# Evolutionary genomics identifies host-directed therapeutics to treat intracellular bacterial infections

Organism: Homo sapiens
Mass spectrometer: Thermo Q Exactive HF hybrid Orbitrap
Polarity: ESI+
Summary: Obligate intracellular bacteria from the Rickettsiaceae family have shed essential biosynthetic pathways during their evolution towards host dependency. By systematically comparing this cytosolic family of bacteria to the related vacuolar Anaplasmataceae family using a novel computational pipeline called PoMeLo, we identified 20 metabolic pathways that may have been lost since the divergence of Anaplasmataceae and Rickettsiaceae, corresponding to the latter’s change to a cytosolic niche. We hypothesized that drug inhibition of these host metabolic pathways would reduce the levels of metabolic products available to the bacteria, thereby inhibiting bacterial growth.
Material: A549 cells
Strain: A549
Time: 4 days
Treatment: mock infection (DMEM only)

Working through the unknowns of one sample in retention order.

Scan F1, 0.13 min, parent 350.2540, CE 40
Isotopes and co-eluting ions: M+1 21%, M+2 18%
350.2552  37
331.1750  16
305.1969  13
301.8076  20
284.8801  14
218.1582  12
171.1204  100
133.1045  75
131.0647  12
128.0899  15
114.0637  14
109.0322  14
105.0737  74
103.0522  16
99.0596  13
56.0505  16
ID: Ion formula probably C17H36NO6+. Another ion of the same compound would help confirm this. Much of the strong signal is not assigned to this ion.

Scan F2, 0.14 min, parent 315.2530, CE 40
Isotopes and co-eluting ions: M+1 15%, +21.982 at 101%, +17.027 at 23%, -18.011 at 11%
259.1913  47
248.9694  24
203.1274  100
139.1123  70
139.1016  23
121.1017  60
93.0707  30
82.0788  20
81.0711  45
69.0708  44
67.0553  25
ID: [M+H]+ of C18H34O4; best candidate, uncertain: Dibutyl sebacate, CCCCOC(=O)CCCCCCCCC(=O)OCCCC. Likely class: Fatty Acyls. (p = 0.67).
Annotated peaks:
  259.1913 = C14H27O4+
  139.1123 = C9H15O+
  121.1017 = C9H13+
  93.0707 = C7H9+
  81.0711 = C6H9+
  69.0708 = C5H9+
  67.0553 = C5H7+
Structure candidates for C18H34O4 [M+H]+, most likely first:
  Dibutyl sebacate, CCCCOC(=O)CCCCCCCCC(=O)OCCCC 67%
  1-O-butyl 10-O-(2-methylpropyl) decanedioate, CCCCOC(=O)CCCCCCCCC(=O)OCC(C)C 4%
  not listed 29%

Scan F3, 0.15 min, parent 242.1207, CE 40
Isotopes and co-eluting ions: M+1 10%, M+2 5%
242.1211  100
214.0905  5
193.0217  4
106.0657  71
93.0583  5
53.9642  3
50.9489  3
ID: Ion formula probably C12H20NO2S+. A better scan would help confirm this. (p = 0.79).
Annotated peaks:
  242.1211 = precursor
  214.0905 = C10H16NO2S+
  106.0657 = C7H8N+

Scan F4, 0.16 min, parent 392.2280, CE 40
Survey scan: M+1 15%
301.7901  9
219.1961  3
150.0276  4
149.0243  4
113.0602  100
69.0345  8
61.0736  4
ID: [M+NH4]+ of C18H30O8; a weak lead is C=C(C)C(=O)OCCOCCOCCOCCOCCOC(=O)C(=C)C or something close to it. (p = 0.52).
Annotated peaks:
  149.0243 = C8H5O3+
  113.0602 = C6H9O2+
  69.0345 = C4H5O+
Structure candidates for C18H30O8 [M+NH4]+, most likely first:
  C=C(C)C(=O)OCCOCCOCCOCCOCCOC(=O)C(=C)C 37%
  not listed 63%

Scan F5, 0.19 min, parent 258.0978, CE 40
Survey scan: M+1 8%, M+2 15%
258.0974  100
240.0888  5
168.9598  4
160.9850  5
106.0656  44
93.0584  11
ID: Neutral losses: H2O to 240.0888. Candidate ion formulas, none certain: C11H16NO6+ (score 0.88, explains 74%). If right, neutral C11H15NO6, [M+H]+. If C11H16NO6+: main product ions: 240.0888 C11H14NO5+, 106.0656 C7H8N+.

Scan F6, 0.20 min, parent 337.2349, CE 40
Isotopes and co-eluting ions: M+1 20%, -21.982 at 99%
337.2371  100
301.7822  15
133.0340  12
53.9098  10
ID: The ion is C18H34NaO4+. Another ion of the same compound would help confirm this.

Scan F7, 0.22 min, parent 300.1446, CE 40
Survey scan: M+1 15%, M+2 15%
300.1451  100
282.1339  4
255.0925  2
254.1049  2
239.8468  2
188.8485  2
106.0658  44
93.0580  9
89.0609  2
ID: Candidate ion formulas, none certain: C14H22NO6+ (score 0.83, explains 52%). If right, neutral C14H21NO6, [M+H]+. If C14H22NO6+: fragment formulas: 106.0658 C7H8N+, 89.0609 C4H9O2+.

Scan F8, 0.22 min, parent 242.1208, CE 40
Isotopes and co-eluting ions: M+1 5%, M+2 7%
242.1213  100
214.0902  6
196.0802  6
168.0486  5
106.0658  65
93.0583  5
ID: Ion C12H20NO2S+, likely [M+H]+ of C12H19NO2S; structure open. Likely class: Benzene and substituted derivatives. A better scan would help confirm this. (p = 0.73).
Annotated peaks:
  242.1213 = precursor
  214.0902 = C10H16NO2S+
  196.0802 = C10H14NOS+
  168.0486 = C8H10NOS+
  106.0658 = C7H8N+

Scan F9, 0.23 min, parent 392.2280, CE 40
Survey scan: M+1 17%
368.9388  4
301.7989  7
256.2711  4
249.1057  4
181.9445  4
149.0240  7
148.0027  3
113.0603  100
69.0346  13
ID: [M+NH4]+ of C18H30O8; a weak lead is C=C(C)C(=O)OCCOCCOCCOCCOCCOC(=O)C(=C)C or something close to it. (p = 0.52).
Annotated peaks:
  149.0240 = C8H5O3+
  113.0603 = C6H9O2+
  69.0346 = C4H5O+
Structure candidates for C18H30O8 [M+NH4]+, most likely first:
  C=C(C)C(=O)OCCOCCOCCOCCOCCOC(=O)C(=C)C 37%
  not listed 63%

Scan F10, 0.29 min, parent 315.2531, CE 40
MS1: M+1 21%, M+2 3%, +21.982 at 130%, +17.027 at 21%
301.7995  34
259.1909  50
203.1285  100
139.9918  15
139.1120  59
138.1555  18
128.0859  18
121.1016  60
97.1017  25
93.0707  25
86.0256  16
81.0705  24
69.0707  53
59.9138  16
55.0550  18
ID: [M+H]+ of C18H34O4; best candidate, uncertain: Dibutyl sebacate, CCCCOC(=O)CCCCCCCCC(=O)OCCCC. Likely class: Fatty Acyls. (p = 0.68).
Annotated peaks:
  203.1285 = C10H19O4+
  139.1120 = C9H15O+
  121.1016 = C9H13+
  97.1017 = C7H13+
  93.0707 = C7H9+
  81.0705 = C6H9+
  69.0707 = C5H9+
  55.0550 = C4H7+
Structure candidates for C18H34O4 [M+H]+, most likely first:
  Dibutyl sebacate, CCCCOC(=O)CCCCCCCCC(=O)OCCCC 68%
  1-O-butyl 10-O-(2-methylpropyl) decanedioate, CCCCOC(=O)CCCCCCCCC(=O)OCC(C)C 4%
  not listed 28%

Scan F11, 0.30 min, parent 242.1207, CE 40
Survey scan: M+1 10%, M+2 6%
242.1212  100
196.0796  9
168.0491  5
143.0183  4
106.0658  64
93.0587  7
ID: Ion C12H20NO2S+, likely [M+H]+ of C12H19NO2S; structure open. Likely class: Benzene and substituted derivatives. A better scan would help confirm this. (p = 0.73).
Annotated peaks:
  242.1212 = precursor
  196.0796 = C10H14NOS+
  168.0491 = C8H10NOS+
  106.0658 = C7H8N+
  93.0587 = C6H7N+•

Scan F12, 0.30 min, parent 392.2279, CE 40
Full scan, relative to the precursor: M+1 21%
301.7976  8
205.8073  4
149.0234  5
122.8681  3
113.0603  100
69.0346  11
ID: [M+NH4]+ of C18H30O8; a weak lead is C=C(C)C(=O)OCCOCCOCCOCCOCCOC(=O)C(=C)C or something close to it. (p = 0.52).
Annotated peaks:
  149.0234 = C8H5O3+
  113.0603 = C6H9O2+
  69.0346 = C4H5O+
Structure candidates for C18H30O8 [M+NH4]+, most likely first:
  C=C(C)C(=O)OCCOCCOCCOCCOCCOC(=O)C(=C)C 37%
  not listed 63%

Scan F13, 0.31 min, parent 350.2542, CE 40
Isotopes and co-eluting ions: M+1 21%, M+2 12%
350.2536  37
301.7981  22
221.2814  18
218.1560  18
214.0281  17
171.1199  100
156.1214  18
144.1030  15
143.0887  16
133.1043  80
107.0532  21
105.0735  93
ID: Ion formula probably C17H36NO6+. Another ion of the same compound would help confirm this. Much of the strong signal is not assigned to this ion.

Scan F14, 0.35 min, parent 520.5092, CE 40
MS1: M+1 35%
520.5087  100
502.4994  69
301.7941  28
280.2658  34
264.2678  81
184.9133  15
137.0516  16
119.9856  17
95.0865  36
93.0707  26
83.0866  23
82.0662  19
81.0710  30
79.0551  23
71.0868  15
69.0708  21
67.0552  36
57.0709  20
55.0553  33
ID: By mass alone: 95.0865 C7H11+, 93.0707 C7H9+, 83.0866 C6H11+, 79.0551 C6H7+, 69.0708 C5H9+, 67.0552 C5H7+.

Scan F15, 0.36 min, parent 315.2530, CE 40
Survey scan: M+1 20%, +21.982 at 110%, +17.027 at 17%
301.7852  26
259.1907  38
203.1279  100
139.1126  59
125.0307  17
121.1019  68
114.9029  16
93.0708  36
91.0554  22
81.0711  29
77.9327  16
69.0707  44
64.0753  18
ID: [M+H]+ of C18H34O4; best candidate, uncertain: Dibutyl sebacate, CCCCOC(=O)CCCCCCCCC(=O)OCCCC. Likely class: Fatty Acyls. (p = 0.66).
Annotated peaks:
  139.1126 = C9H15O+
  121.1019 = C9H13+
  93.0708 = C7H9+
  91.0554 = C7H7+
  81.0711 = C6H9+
  69.0707 = C5H9+
Structure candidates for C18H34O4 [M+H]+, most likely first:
  Dibutyl sebacate, CCCCOC(=O)CCCCCCCCC(=O)OCCCC 66%
  1-O-butyl 10-O-(2-methylpropyl) decanedioate, CCCCOC(=O)CCCCCCCCC(=O)OCC(C)C 4%
  not listed 30%

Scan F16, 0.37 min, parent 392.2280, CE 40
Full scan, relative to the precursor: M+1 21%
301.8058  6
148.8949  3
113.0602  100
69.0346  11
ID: [M+NH4]+ of C18H30O8; a weak lead is C=C(C)C(=O)OCCOCCOCCOCCOCCOC(=O)C(=C)C or something close to it. (p = 0.52).
Annotated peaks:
  113.0602 = C6H9O2+
  69.0346 = C4H5O+
Structure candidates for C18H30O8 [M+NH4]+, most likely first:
  C=C(C)C(=O)OCCOCCOCCOCCOCCOC(=O)C(=C)C 37%
  not listed 63%
